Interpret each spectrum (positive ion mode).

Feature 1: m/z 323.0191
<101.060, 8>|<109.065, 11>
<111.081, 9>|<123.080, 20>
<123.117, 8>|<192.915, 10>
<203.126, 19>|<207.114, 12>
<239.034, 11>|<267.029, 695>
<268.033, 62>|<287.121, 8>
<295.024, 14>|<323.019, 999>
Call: Candidate ion formulas, none certain: C9H13N2O7P2+ 0.49; C12H12NaO7S+ 0.26. Observed at 3.5 min.

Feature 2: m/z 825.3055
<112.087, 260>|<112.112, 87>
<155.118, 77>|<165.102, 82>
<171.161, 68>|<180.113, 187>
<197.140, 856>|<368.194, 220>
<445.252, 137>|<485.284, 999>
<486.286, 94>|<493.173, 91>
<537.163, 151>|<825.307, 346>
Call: Small ions: 155.118 C8H15N2O+, 112.112 C7H14N+. Observed at 3.6 min.

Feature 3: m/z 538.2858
<109.065, 95> [C7H9O+]|<110.071, 85>
<112.087, 116>|<113.060, 744> [C6H9O2+]
<131.070, 131> [C6H11O3+]|<155.070, 999> [C8H11O3+]
<176.129, 159> [C8H18NO3+]|<271.049, 77>
<298.152, 134>|<323.021, 91>
<354.683, 88>|<364.134, 79>
<390.210, 87>|<519.330, 81>
Call: Ion formula probably C24H44NO12+. Estimated probability 0.73. Observed at 3.6 min.
Ranked candidates for C24H40O12 [M+NH4]+: COC1CC(OC2C(C)OC(OC3C(C)OC(O)CC3OC)CC2OC(C)=O)OC(C)C1OC(C)=O: 0.12 | O=C1CCOCCC(=O)OCCCOCCCOC(=O)CCOCCC(=O)OCCCOCCCO1: 0.06 | O=C1CCOCCCOCCC(=O)OCCCOC(=O)CCOCCCOCCC(=O)OCCCO1: 0.05 | something else: 0.77

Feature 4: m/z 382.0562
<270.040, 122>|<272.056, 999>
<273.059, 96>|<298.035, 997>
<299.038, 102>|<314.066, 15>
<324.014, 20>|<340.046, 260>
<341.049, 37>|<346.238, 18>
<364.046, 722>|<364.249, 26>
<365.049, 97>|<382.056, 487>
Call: Candidate ion formulas, none certain: C20H16NO3S2+ 0.71. Top candidate: [M+H]+ of C20H15NO3S2. If C20H16NO3S2+: peaks explained: 364.046 C20H14NO2S2+, 340.046 C18H14NO2S2+, 298.035 C16H12NOS2+, 270.040 C15H12NS2+. Losses from the precursor: H2O to 364.046, C2H2O to 340.046. Observed at 3.6 min.

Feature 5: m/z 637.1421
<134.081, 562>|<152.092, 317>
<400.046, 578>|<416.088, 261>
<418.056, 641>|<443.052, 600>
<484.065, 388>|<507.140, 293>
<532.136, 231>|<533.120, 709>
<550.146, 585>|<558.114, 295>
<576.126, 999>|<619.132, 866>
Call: Candidate ion formulas, none certain: C28H30ClN2O13+ 0.14. Losses from the precursor: H2O to 619.132. Small ions: 134.081 C5H12NO3+. Observed at 3.7 min.

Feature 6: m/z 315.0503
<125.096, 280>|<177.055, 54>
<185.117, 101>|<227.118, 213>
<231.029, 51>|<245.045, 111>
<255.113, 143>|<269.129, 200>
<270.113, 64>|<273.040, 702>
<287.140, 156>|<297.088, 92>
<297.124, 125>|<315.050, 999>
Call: Losses from the precursor: C2H2O to 273.040. Observed at 3.9 min.

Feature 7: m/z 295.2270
<107.086, 386> [C8H11+]|<109.101, 364> [C8H13+]
<121.101, 458> [C9H13+]|<123.081, 221> [C8H11O+]
<135.117, 262> [C10H15+]|<139.112, 174> [C9H15O+]
<147.117, 220> [C11H15+]|<149.133, 336> [C11H17+]
<167.107, 185> [C10H15O2+]|<173.133, 999>
<191.143, 214> [C13H19O+]|<241.196, 179> [C18H25+]
<259.206, 272> [C18H27O+]|<277.217, 659> [C18H29O2+]
Call: The ion is C18H31O3+. Estimated probability 1.00. Observed at 4.0 min.

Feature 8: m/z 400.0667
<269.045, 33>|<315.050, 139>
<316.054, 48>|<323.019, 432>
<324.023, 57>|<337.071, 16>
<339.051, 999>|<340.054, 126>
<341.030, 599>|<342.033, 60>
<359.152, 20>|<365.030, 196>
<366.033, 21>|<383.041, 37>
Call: Candidate ion formulas, none certain: C17H14ClF3N3O3+ 0.52; C11H20N3O9P2+ 0.36. If C17H14ClF3N3O3+: fragments: 365.030 C17H9ClF3N2O2+, 341.030 C15H9ClF3N2O2+, 339.051 C16H11ClF3N2O+, 323.019 C15H7ClF3N2O+. Losses from the precursor: H2O + NH3 to 365.030. Observed at 4.0 min.

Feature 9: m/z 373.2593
<127.112, 186> [C8H15O+]|<149.096, 453> [C10H13O+]
<155.107, 235> [C9H15O2+]|<165.128, 161> [C11H17O+]
<167.107, 506> [C10H15O2+]|<183.138, 610> [C11H19O2+]
<185.118, 375> [C10H17O3+]|<221.154, 538>
<289.217, 155> [C19H29O2+]|<301.217, 331> [C20H29O2+]
<319.227, 999> [C20H31O3+]|<320.231, 146>
<337.238, 278> [C20H33O4+]|<355.248, 359> [C20H35O5+]
Call: Ion C20H37O6+, likely [M+H]+ of C20H36O6; structure open. Estimated probability 0.85. Observed at 4.1 min.

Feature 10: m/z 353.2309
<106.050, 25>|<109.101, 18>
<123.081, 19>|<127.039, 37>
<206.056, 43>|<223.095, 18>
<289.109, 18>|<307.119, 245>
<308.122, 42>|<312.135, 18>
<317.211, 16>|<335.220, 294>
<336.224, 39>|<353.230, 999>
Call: Ion formula probably C20H33O5+. A better scan would help confirm this. Observed at 4.1 min.

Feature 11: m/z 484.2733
<121.101, 202> [C9H13+]|<122.027, 253> [C3H8NO2S+]
<130.050, 999> [C5H8NO3+]|<145.101, 183> [C11H13+]
<159.117, 262> [C12H15+]|<164.038, 369> [C5H10NO3S+]
<173.133, 309> [C13H17+]|<187.148, 280> [C14H19+]
<201.164, 209> [C15H21+]|<205.159, 464> [C14H21O+]
<215.180, 331> [C16H23+]|<255.211, 661> [C19H27+]
<267.211, 685> [C20H27+]|<285.222, 226> [C20H29O+]
Call: Ion formula probably C25H42NO6S+. Estimated probability 0.58. Observed at 4.1 min.
Ranked candidates for C25H41NO6S [M+H]+: C=CC(C)=CCC1C2(C)CCCC(C)(CO)C2CC(O)C1(O)CSCC(NC(C)=O)C(=O)O: 0.14 | 2-Hydroxylcyslabdan A, C=CC(C)=CCC1C2(C)CC(O)CC(C)(C)C2CC(O)C1(O)CSCC(NC(C)=O)C(=O)O: 0.06 | something else: 0.80

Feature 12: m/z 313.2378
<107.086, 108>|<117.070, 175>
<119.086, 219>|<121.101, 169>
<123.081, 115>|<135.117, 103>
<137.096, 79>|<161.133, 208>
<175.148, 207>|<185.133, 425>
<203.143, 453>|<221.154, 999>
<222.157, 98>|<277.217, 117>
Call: Ion formula probably C18H33O4+. Much of the strong signal is not assigned to this ion. Observed at 4.1 min.

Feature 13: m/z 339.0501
<201.055, 86>|<209.078, 8>
<241.049, 17> [C14H9O4+]|<243.066, 60>
<269.045, 91> [C15H9O5+]|<270.052, 26> [C15H10O5+•]
<271.061, 246>|<272.064, 18>
<297.040, 78> [C16H9O6+]|<311.055, 184> [C17H11O6+]
<312.059, 20>|<321.205, 26>
<322.108, 11>|<339.051, 999> [C18H11O7+ (precursor)]
Call: Ion formula probably C18H11O7+. Estimated probability 0.64. Observed at 4.1 min.

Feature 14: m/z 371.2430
<109.101, 350> [C8H13+]|<123.117, 114> [C9H15+]
<127.039, 999> [C6H7O3+]|<135.117, 180> [C10H15+]
<139.039, 165> [C7H7O3+]|<191.180, 200> [C14H23+]
<209.117, 139> [C12H17O3+]|<223.133, 227> [C13H19O3+]
<237.149, 140> [C14H21O3+]|<261.149, 260>
<299.201, 123> [C20H27O2+]|<317.212, 787> [C20H29O3+]
<335.222, 839> [C20H31O4+]|<336.226, 124>
Call: Ion formula probably C20H35O6+. Estimated probability 0.84. Observed at 4.1 min.

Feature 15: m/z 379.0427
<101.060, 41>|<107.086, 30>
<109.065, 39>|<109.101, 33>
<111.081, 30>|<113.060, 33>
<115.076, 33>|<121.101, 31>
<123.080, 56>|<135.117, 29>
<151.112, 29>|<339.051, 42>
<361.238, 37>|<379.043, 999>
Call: Ion formula probably C18H12NaO8+. This ion alone may not settle the call. Observed at 4.1 min.

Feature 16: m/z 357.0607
<201.055, 67> [C12H9O3+]|<231.029, 16>
<243.066, 31>|<269.045, 111> [C15H9O5+]
<270.049, 14>|<271.060, 535> [C15H11O5+]
<272.064, 46>|<273.040, 29>
<297.040, 266> [C16H9O6+]|<298.043, 26>
<311.055, 61> [C17H11O6+]|<315.050, 75> [C16H11O7+]
<339.050, 999> [C18H11O7+]|<340.054, 109>
Call: Ion C18H13O8+, likely [M+H]+ of C18H12O8; structure open. Estimated probability 0.72. Observed at 4.2 min.

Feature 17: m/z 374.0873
<201.055, 14>|<269.045, 70> [C15H9O5+]
<271.061, 331> [C15H11O5+]|<272.064, 28>
<273.040, 17>|<297.040, 212> [C16H9O6+]
<298.043, 23>|<311.055, 13>
<315.050, 53> [C16H11O7+]|<339.051, 999> [C18H11O7+]
<340.054, 110>|<355.141, 40>
<356.144, 19>|<357.061, 78> [C18H13O8+]
Call: Ion formula probably C18H16NO8+. Estimated probability 0.81. Observed at 4.2 min.

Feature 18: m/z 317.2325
<107.086, 264> [C8H11+]|<109.101, 999> [C8H13+]
<121.101, 308> [C9H13+]|<123.117, 227> [C9H15+]
<125.096, 318> [C8H13O+]|<127.112, 238> [C8H15O+]
<135.117, 235> [C10H15+]|<141.091, 286> [C8H13O2+]
<155.107, 259> [C9H15O2+]|<157.086, 208> [C8H13O3+]
<159.102, 347> [C8H15O3+]|<175.097, 280> [C8H15O4+]
<263.201, 772> [C17H27O2+]|<281.212, 299> [C17H29O3+]
Call: Ion formula probably C17H33O5+. Estimated probability 0.89. Observed at 4.2 min.
Ranked candidates for C17H32O5 [M+H]+: 7-hydroxy-3,3,11,11-tetramethyltridecanedioic acid, CC(C)(CCCC(O)CCCC(C)(C)CC(=O)O)CC(=O)O: 0.04 | 3-hydroxyheptadecanedioic acid, O=C(O)CCCCCCCCCCCCCC(O)CC(=O)O: 0.03 | 3,7,11-trihydroxy-2,4,6,10-tetramethyltridec-8-enoic acid, CCC(O)C(C)C=CC(O)C(C)CC(C)C(O)C(C)C(=O)O: 0.03 | something else: 0.90

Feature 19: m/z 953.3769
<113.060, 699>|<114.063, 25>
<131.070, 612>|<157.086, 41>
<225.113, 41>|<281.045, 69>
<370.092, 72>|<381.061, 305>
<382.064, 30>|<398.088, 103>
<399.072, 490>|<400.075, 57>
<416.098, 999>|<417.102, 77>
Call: Small ions: 131.070 C6H11O3+, 113.060 C6H9O2+. Observed at 4.2 min.

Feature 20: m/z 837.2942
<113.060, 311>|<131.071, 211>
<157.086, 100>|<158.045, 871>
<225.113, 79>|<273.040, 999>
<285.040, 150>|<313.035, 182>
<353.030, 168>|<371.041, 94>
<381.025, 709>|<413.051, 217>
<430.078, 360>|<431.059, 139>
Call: Small ions: 157.086 C8H13O3+, 131.071 C6H11O3+, 113.060 C6H9O2+. Observed at 4.2 min.

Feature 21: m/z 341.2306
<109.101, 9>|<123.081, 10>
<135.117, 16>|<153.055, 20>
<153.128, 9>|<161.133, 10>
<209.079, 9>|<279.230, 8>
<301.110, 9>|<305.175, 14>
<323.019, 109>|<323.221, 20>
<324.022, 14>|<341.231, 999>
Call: Losses from the precursor: H2O to 323.221. Small ions: 161.133 C12H17+, 153.128 C10H17O+, 153.055 C8H9O3+, 135.117 C10H15+, 123.081 C8H11O+, 109.101 C8H13+. Observed at 4.2 min.

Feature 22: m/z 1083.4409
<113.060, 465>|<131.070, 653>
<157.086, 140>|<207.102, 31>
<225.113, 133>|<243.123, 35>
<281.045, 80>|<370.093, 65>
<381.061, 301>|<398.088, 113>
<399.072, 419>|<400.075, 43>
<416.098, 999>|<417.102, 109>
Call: Small ions: 157.086 C8H13O3+, 131.070 C6H11O3+, 113.060 C6H9O2+. Observed at 4.3 min.

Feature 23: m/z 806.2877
<113.060, 596> [C6H9O2+]|<131.071, 756> [C6H11O3+]
<157.086, 151> [C8H13O3+]|<225.113, 73> [C12H17O4+]
<281.045, 128> [C16H9O5+]|<353.066, 82> [C19H13O7+]
<370.093, 131> [C19H16NO7+]|<381.061, 553> [C20H13O8+]
<382.065, 72>|<398.088, 73> [C20H16NO8+]
<399.072, 999> [C20H15O9+]|<400.075, 108>
<416.098, 559> [C20H18NO9+]|<417.101, 68>
Call: Ion formula probably C38H48NO18+. Estimated probability 0.60. Observed at 4.3 min.

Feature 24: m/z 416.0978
<271.061, 91> [C15H11O5+]|<281.045, 407> [C16H9O5+]
<285.076, 89> [C16H13O5+]|<325.071, 303> [C18H13O6+]
<337.071, 74> [C19H13O6+]|<339.051, 91> [C18H11O7+]
<349.035, 92>|<353.066, 665> [C19H13O7+]
<370.093, 173> [C19H16NO7+]|<371.076, 118> [C19H15O8+]
<381.061, 999> [C20H13O8+]|<382.065, 119>
<399.072, 814> [C20H15O9+]|<400.075, 105>
Call: Ion C20H18NO9+, likely [M+NH4]+ of C20H14O9; structure open. Estimated probability 0.70. Observed at 4.3 min.

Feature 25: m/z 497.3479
<125.096, 778> [C8H13O+]|<127.112, 641> [C8H15O+]
<155.107, 685> [C9H15O2+]|<165.128, 569> [C11H17O+]
<183.138, 390> [C11H19O2+]|<189.128, 554> [C13H17O+]
<209.154, 561> [C13H21O2+]|<221.154, 741> [C14H21O2+]
<249.185, 659> [C16H25O2+]|<343.263, 456>
<361.274, 671> [C23H37O3+]|<425.306, 587> [C28H41O3+]
<443.316, 999> [C28H43O4+]|<461.327, 615> [C28H45O5+]
Call: Ion formula probably C28H49O7+. Estimated probability 0.77. Observed at 4.3 min.

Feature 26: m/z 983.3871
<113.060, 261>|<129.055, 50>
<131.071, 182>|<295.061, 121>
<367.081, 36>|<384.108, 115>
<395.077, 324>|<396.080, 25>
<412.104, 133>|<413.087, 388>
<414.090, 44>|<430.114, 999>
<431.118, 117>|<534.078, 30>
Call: Small ions: 131.071 C6H11O3+, 113.060 C6H9O2+. Observed at 4.3 min.

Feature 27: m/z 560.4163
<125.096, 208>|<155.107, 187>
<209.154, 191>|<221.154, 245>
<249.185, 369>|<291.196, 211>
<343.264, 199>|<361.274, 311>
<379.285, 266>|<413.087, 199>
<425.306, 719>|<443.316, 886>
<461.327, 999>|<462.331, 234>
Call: Small ions: 155.107 C9H15O2+, 125.096 C8H13O+. Observed at 4.3 min.

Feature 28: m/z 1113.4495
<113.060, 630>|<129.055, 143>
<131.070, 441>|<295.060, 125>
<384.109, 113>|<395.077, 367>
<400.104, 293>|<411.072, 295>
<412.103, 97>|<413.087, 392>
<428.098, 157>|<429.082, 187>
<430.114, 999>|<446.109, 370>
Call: Small ions: 131.070 C6H11O3+, 129.055 C6H9O3+, 113.060 C6H9O2+. Observed at 4.4 min.

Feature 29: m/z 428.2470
<109.101, 288> [C8H13+]|<120.966, 150>
<122.027, 77> [C3H8NO2S+]|<123.117, 125> [C9H15+]
<130.050, 999> [C5H8NO3+]|<164.038, 87> [C5H10NO3S+]
<173.133, 59> [C13H17+]|<209.154, 86> [C13H21O2+]
<229.195, 51> [C17H25+]|<265.217, 506> [C17H29O2+]
<266.220, 55>|<281.194, 56> [C17H29OS+]
<329.246, 138> [C22H33O2+]|<330.249, 61>
Call: Ion formula probably C22H38NO5S+. Estimated probability 0.61. Observed at 4.4 min.

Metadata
Organism: Streptomyces sp.
Mass spectrometer: Q Exactive
Material: culture extract
Time: 14 days
Extract: methanol
Medium: ISP-2 agar
Method: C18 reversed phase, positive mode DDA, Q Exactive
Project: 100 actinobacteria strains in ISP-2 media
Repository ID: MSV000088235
